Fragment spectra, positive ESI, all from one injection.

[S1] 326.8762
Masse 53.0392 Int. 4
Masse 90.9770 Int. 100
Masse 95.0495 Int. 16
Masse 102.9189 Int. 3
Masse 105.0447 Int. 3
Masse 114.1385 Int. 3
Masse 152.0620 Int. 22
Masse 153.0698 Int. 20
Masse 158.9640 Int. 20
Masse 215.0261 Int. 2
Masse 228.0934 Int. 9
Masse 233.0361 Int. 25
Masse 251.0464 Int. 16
Likely salt cluster ion: C2H4O4Cl2F3Na3K+. Elutes at 11.1 min.

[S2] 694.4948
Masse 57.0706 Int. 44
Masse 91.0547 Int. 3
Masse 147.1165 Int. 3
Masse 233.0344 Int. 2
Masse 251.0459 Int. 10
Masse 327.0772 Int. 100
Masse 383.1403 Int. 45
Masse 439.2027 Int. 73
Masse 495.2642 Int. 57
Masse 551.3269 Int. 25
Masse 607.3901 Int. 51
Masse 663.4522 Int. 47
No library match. No confident formula. Mass differences fit CH5N to 663.4522. Fragments with one fitting formula: 57.0706 C4H9+. Elutes at 11.1 min.

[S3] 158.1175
Masse 55.0549 Int. 2
Masse 56.0502 Int. 35 "C3H6N+"
Masse 57.0706 Int. 5 "C4H9+"
Masse 58.0658 Int. 4
Masse 59.0611 Int. 13
Masse 69.0704 Int. 20 "C5H9+ (C3H7NO2 lost)"
Masse 70.0657 Int. 13 "C4H8N+ (C4H8O2 lost)"
Masse 73.0403 Int. 2
Masse 86.0968 Int. 60 "C5H12N+ (C3H4O2 lost)"
Masse 87.0557 Int. 60
Masse 98.0715 Int. 2
Masse 99.0557 Int. 2
Masse 99.0921 Int. 2
Masse 100.0758 Int. 12 "C5H10NO+ (C3H6O lost)"
Masse 102.0553 Int. 19 "C4H8NO2+ (C4H8 lost)"
Masse 102.0915 Int. 13 "C5H12NO+ (C3H4O lost)"
Masse 110.0715 Int. 2
Masse 112.0509 Int. 2
Masse 112.0761 Int. 2
Masse 112.0869 Int. 5
Masse 112.1122 Int. 100 "C7H14N+ (CH2O2 lost)"
Masse 130.1227 Int. 8 "C7H16NO+ (CO lost)"
Masse 131.0604 Int. 5
Masse 141.1018 Int. 2
Masse 158.1172 Int. 21 "C8H16NO2+ (precursor)"
Ion C8H16NO2+, likely [M+H]+ of C8H15NO2; structure open. Elutes at 11.0 min.
Possible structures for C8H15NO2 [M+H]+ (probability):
2-(ethenylamino)-4-methylpentanoic acid, C=CNC(CC(C)C)C(=O)O, p=0.13
2-methyl-4-(2-methylpropyl)-1,3-oxazolidin-5-one, CC(C)CC1NC(C)OC1=O, p=0.04
something else, p=0.83

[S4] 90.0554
Masse 58.0295 Int. 15 "C2H4NO+ (CH4O lost)"
Masse 59.0373 Int. 20
Masse 60.0450 Int. 12 "C2H6NO+ (CH2O lost)"
Masse 72.0449 Int. 51 "C3H6NO+ (H2O lost)"
Masse 72.0813 Int. 75
Masse 73.0527 Int. 15
Masse 90.0553 Int. 100 "C3H8NO2+ (precursor)"
Ion formula probably C3H8NO2+. Elutes at 11.1 min.
Possible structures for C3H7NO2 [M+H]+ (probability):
Lactamide, CC(O)C(N)=O, p=0.12
something else, p=0.88

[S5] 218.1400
Masse 56.0501 Int. 11 "C3H6N+"
Masse 60.0562 Int. 35
Masse 81.0451 Int. 12 "C4H5N2+"
Masse 83.0608 Int. 15 "C4H7N2+"
Masse 85.0512 Int. 12
Masse 95.0608 Int. 18 "C5H7N2+"
Masse 97.0765 Int. 19 "C5H9N2+"
Masse 107.0604 Int. 10 "C6H7N2+"
Masse 109.0762 Int. 25 "C6H9N2+"
Masse 110.0714 Int. 26 "C5H8N3+"
Masse 122.0713 Int. 11 "C6H8N3+ (C5H8N2 lost)"
Masse 124.0869 Int. 14 "C6H10N3+ (C5H6N2 lost)"
Masse 133.0759 Int. 17 "C8H9N2+ (C3H7N3 lost)"
Masse 134.0712 Int. 13 "C7H8N3+ (C4H8N2 lost)"
Masse 134.0797 Int. 16
Masse 136.0872 Int. 30 "C7H10N3+ (C4H6N2 lost)"
Masse 138.1022 Int. 13 "C7H12N3+ (C4H4N2 lost)"
Masse 148.0865 Int. 14 "C8H10N3+ (C3H6N2 lost)"
Masse 149.0816 Int. 11 "C7H9N4+ (C4H7N lost)"
Masse 158.0707 Int. 12 "C9H8N3+ (C2H8N2 lost)"
Masse 159.0754 Int. 37
Masse 160.0865 Int. 15 "C9H10N3+ (C2H6N2 lost)"
Masse 175.0977 Int. 27 "C9H11N4+ (C2H5N lost)"
Masse 176.1006 Int. 25
Masse 176.1181 Int. 10 "C10H14N3+ (CH2N2 lost)"
Masse 177.1133 Int. 31
Masse 201.1124 Int. 21
Masse 218.1400 Int. 100 "C11H16N5+ (precursor)"
Composition C11H16N5+; not identified further. A better scan would help confirm this. Elutes at 11.1 min.

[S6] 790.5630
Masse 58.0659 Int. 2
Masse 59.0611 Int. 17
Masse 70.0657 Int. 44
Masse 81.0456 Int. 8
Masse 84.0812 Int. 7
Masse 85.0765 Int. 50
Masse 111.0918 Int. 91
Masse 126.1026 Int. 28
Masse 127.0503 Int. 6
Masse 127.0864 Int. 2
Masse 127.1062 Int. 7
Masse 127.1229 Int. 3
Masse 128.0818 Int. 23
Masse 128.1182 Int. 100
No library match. No confident formula. Fragments with one fitting formula: 128.1182 C6H14N3+, 128.0818 C5H10N3O+, 127.0503 C5H7N2O2+, 126.1026 C6H12N3+, 111.0918 C6H11N2+, 85.0765 C4H9N2+, 84.0812 C5H10N+, 81.0456 C4H5N2+, 70.0657 C4H8N+, 59.0611 C2H7N2+. Possible markers: 70.0657 (proline immonium). Elutes at 11.1 min.

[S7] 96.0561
Masse 54.0346 Int. 73 "C3H4N+ (CH2N2 lost)"
Masse 55.0298 Int. 37 "C2H3N2+ (C2H3N lost)"
Masse 55.0380 Int. 14
Masse 55.0424 Int. 29
Masse 56.0502 Int. 5 "C3H6N+ (CN2 lost)"
Masse 68.0501 Int. 20
Masse 69.0453 Int. 26 "C3H5N2+ (HCN lost)"
Masse 69.0533 Int. 5
Masse 69.0579 Int. 6
Masse 79.0546 Int. 7
Masse 80.0499 Int. 4
Masse 81.0452 Int. 100
Masse 81.0577 Int. 17
Masse 96.0560 Int. 86 "C4H6N3+ (precursor)"
Ion formula probably C4H6N3+. Elutes at 11.0 min.
Possible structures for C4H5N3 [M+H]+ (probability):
2-aminopyrimidine, Nc1ncccn1, p=0.14
something else, p=0.86

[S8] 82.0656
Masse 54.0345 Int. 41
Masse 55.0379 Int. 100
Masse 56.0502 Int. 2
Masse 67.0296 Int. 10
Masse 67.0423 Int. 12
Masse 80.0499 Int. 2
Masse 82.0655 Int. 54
Ion C5H8N+, likely [M+H]+ of C5H7N; structure open. Elutes at 11.1 min.

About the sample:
Mass spectrometer: Q Exactive Plus
Extract: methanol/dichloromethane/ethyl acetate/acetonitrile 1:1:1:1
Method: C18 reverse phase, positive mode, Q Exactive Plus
Material: backyard soil
State: TX
Setting: city: Spring
Dataset: Universtiy of Oklahoma USA soils 2019
Keywords: soil, citizen science
Repository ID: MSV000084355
